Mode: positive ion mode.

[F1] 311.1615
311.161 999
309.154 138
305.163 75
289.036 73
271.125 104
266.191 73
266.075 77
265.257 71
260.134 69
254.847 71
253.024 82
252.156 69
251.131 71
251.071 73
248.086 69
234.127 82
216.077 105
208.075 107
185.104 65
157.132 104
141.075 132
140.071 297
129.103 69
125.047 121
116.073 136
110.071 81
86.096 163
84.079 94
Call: Ion formula probably C15H23N2O5+. This scan alone may not settle the call. Observed at 1.9 min.

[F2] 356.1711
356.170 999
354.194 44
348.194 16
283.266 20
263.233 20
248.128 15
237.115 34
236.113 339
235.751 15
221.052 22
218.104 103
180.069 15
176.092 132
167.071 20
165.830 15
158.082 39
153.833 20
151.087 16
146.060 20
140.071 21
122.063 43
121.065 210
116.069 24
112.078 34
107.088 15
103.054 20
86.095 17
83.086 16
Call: Fragments with one fitting formula: 116.069 C5H10NO2+. Ranked ion formulas (unconfirmed): C17H26NO7+ (73% of fragment height). Observed at 1.9 min.

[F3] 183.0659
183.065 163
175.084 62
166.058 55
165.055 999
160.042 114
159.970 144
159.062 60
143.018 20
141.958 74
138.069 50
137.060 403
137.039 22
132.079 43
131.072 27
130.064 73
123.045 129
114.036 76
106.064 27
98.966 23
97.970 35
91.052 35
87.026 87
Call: [M+H]+ of C9H10O4; best candidate, uncertain: 3,5-Dihydroxyphenylpropionoic acid, O=C(O)CCc1cc(O)cc(O)c1. Observed at 1.9 min.
Fragment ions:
  123.045 = C7H7O2+ (C2H4O2 lost)
  137.060 = C8H9O2+ (CH2O2 lost)
  165.055 = C9H9O3+ (H2O lost)
  183.065 = C9H11O4+ precursor
Ranked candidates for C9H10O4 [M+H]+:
  3,5-Dihydroxyphenylpropionoic acid, O=C(O)CCc1cc(O)cc(O)c1, p=70%
  other, p=30%

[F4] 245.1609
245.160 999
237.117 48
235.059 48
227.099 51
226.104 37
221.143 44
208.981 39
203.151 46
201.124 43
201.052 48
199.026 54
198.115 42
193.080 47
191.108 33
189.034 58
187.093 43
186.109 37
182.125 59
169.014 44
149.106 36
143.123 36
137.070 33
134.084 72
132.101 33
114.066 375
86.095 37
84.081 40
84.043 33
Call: Ion formula probably C10H21N4O3+. This scan alone may not settle the call. Observed at 1.9 min.

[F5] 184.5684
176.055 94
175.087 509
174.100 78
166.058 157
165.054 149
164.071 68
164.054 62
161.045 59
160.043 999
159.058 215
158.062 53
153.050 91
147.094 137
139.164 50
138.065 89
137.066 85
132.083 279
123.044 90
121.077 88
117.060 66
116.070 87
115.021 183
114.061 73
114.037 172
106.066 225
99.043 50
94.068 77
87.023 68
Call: No annotation. Observed at 1.9 min.

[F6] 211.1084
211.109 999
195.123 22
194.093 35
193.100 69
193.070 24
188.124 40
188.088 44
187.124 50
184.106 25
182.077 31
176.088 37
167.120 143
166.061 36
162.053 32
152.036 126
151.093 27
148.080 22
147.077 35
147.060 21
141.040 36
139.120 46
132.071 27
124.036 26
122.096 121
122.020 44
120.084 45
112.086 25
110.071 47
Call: The ion is C10H15N2O3+. This scan alone may not settle the call. Observed at 1.9 min.

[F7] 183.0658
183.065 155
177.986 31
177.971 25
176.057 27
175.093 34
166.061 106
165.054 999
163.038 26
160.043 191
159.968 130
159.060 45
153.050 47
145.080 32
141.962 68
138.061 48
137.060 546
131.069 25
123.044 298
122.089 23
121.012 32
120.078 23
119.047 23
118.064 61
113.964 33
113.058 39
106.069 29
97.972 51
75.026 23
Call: [M+H]+ of C9H10O4; best candidate, uncertain: 3,5-Dihydroxyphenylpropionoic acid, O=C(O)CCc1cc(O)cc(O)c1. Observed at 1.9 min.
Fragment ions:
  123.044 = C7H7O2+ (C2H4O2 lost)
  137.060 = C8H9O2+ (CH2O2 lost)
  165.054 = C9H9O3+ (H2O lost)
  183.065 = C9H11O4+ precursor
Ranked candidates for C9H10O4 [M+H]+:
  3,5-Dihydroxyphenylpropionoic acid, O=C(O)CCc1cc(O)cc(O)c1, p=70%
  other, p=30%

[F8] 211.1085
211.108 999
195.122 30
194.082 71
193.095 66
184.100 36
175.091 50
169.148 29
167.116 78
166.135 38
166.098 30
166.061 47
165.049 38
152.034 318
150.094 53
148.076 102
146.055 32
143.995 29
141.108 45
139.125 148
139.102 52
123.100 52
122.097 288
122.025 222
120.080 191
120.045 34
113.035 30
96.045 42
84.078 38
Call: Ion formula probably C10H15N2O3+. Observed at 1.9 min.
Fragment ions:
  96.045 = C5H6NO+ (C5H9NO2 lost)
  113.035 = C4H5N2O2+ (C6H10O lost)
  120.045 = C7H6NO+ (C3H9NO2 lost)
  120.080 = C8H10N+ (C2H5NO3 lost)
  122.025 = C6H4NO2+ (C4H11NO lost)
  122.097 = C8H12N+ (C2H3NO3 lost)
  139.125 = C8H15N2+ (C2O3 lost)
  148.076 = C9H10NO+ (CH5NO2 lost)
  152.034 = C7H6NO3+ (C3H9N lost)
  167.116 = C9H15N2O+ (CO2 lost)
  193.095 = C10H13N2O2+ (H2O lost)
  194.082 = C10H12NO3+ (NH3 lost)
  211.108 = C10H15N2O3+ precursor

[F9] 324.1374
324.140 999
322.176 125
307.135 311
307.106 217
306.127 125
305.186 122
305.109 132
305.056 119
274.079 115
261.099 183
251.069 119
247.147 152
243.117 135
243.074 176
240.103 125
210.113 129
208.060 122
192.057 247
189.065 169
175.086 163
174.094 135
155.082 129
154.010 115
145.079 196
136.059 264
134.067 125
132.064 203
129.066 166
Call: Ion formula probably C15H22N3O3S+. This scan alone may not settle the call. Observed at 2.0 min.
Fragment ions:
  129.066 = C5H9N2O2+ (C10H13NOS lost)
  132.064 = C5H10NO3+ (C10H12N2S lost)
  145.079 = C6H13N2S+ (C9H9NO3 lost)
  155.082 = C7H11N2O2+ (C8H11NOS lost)
  174.094 = C8H16NOS+ (C7H6N2O2 lost)
  175.086 = C10H11N2O+ (C5H11NO2S lost)
  189.065 = C10H9N2O2+ (C5H13NOS lost)
  210.113 = C11H16NO3+ (C4H6N2S lost)
  243.117 = C11H19N2O2S+ (C4H3NO lost)
  306.127 = C15H20N3O2S+ (H2O lost)
  324.140 = C15H22N3O3S+ precursor
Ranked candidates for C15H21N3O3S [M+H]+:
  CC1(C)SC(CNC(=O)C(N)c2ccccc2)NC1C(=O)O, p=24%
  CC1(C)CNC(C(NC(=O)C(N)c2ccccc2)C(=O)O)S1 (in silico), p=3%
  other, p=73%

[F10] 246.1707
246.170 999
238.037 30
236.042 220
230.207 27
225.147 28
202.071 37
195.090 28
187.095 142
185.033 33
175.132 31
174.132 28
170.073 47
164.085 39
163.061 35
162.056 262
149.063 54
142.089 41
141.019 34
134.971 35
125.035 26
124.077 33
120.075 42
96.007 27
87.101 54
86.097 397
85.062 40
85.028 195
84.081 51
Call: Ion formula probably C12H24NO4+. This scan alone may not settle the call. Observed at 2.0 min.
Fragment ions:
  84.081 = C5H10N+ (C7H14O4 lost)
  85.028 = C4H5O2+ (C8H19NO2 lost)
  86.097 = C5H12N+ (C7H12O4 lost)
  96.007 = C4H2NO2+ (C8H22O2 lost)
  175.132 = C9H19O3+ (C3H5NO lost)
  187.095 = C9H15O4+ (C3H9N lost)
  246.170 = C12H24NO4+ precursor

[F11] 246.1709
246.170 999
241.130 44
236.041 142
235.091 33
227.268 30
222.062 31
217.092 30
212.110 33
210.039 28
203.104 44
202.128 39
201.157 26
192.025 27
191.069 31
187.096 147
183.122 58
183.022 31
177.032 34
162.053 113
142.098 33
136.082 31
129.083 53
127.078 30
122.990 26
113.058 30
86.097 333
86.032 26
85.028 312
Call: Ion formula probably C12H24NO4+. Observed at 2.1 min.
Fragment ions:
  85.028 = C4H5O2+ (C8H19NO2 lost)
  86.097 = C5H12N+ (C7H12O4 lost)
  113.058 = C6H9O2+ (C6H15NO2 lost)
  187.096 = C9H15O4+ (C3H9N lost)
  246.170 = C12H24NO4+ precursor

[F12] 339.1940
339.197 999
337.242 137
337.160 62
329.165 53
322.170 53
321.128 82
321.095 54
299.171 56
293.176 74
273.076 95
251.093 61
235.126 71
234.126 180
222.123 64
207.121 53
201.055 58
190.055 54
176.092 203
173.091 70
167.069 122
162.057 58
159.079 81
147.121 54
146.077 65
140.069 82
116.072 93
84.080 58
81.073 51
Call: Mass differences fit NH3 to 322.170. Fragments with one fitting formula: 116.072 C5H10NO2+, 84.080 C5H10N+. Often a marker: 84.080 (lysine or pipecolate immonium); isomers are possible. Observed at 2.1 min.

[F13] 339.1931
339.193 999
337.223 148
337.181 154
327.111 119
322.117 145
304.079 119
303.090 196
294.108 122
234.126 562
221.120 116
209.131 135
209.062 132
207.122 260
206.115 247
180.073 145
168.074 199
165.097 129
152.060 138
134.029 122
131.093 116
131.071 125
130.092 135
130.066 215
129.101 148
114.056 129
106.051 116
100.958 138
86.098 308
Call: Fragments with one fitting formula: 114.056 C5H8NO2+, 86.098 C5H12N+. Often a marker: 86.098 (leucine or isoleucine immonium); isomers are possible. Observed at 2.1 min.

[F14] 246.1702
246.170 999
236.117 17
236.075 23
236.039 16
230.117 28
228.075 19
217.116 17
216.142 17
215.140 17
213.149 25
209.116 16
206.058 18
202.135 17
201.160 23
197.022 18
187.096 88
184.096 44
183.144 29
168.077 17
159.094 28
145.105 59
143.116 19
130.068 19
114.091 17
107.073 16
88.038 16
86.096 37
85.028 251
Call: Ion formula probably C12H24NO4+. Observed at 2.1 min.
Fragment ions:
  85.028 = C4H5O2+ (C8H19NO2 lost)
  86.096 = C5H12N+ (C7H12O4 lost)
  88.038 = C3H6NO2+ (C9H18O2 lost)
  114.091 = C6H12NO+ (C6H12O3 lost)
  184.096 = C9H14NO3+ (C3H10O lost)
  187.096 = C9H15O4+ (C3H9N lost)
  246.170 = C12H24NO4+ precursor

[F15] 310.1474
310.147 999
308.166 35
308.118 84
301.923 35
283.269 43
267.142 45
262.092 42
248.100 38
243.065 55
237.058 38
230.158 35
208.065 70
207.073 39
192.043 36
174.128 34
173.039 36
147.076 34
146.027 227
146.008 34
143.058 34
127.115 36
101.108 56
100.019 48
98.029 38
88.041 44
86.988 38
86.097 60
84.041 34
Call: Mass differences fit HNCO to 267.142. Fragments with one fitting formula: 101.108 C5H13N2+, 88.041 C3H6NO2+, 86.097 C5H12N+. Often a marker: 86.097 (leucine or isoleucine immonium); isomers are possible. Observed at 2.1 min.

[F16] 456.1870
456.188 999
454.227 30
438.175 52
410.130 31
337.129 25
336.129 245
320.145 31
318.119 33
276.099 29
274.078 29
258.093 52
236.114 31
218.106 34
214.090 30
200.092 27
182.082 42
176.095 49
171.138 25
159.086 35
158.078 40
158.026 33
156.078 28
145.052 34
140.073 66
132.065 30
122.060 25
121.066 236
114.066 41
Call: Mass differences fit H2O to 438.175. Fragments with one fitting formula: 132.065 C5H10NO3+. Observed at 2.1 min.

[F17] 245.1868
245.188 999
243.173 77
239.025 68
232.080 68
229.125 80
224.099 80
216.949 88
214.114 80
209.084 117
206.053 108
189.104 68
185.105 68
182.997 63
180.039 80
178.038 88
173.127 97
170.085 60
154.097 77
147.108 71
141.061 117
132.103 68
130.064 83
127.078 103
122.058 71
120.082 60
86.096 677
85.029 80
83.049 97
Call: The ion is C12H25N2O3+. This scan alone may not settle the call. Observed at 2.1 min.

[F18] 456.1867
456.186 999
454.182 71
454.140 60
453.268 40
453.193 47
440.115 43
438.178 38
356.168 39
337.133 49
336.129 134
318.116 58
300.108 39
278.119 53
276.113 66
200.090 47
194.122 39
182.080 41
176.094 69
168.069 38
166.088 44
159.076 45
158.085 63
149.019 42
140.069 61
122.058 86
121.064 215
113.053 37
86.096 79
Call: Mass differences fit H2O to 438.178. Fragments with one fitting formula: 86.096 C5H12N+. Often a marker: 86.096 (leucine or isoleucine immonium); isomers are possible. Observed at 2.1 min.

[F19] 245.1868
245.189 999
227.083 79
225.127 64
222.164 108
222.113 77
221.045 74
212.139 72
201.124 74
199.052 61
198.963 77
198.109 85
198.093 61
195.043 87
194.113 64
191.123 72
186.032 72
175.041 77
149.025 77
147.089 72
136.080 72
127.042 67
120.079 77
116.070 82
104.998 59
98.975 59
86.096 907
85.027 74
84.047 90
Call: Fragments with one fitting formula: 116.070 C5H10NO2+, 86.096 C5H12N+. Often a marker: 86.096 (leucine or isoleucine immonium); isomers are possible. Ranked ion formulas (unconfirmed): C12H25N2O3+ (41% of fragment height). Observed at 2.2 min.

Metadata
Species: Mus musculus
Instrument: maXis
Preparation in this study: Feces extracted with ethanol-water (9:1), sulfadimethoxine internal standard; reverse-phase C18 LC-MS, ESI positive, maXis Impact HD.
This injection: time: 6 months; antibiotics: none; material: feces; treatment: normal chow diet; method: reverse phase C18, ESI positive, maXis Impact HD; extract: ethanol-water (9:1); health: NASH, HCC; strain: C57Bl/6
Data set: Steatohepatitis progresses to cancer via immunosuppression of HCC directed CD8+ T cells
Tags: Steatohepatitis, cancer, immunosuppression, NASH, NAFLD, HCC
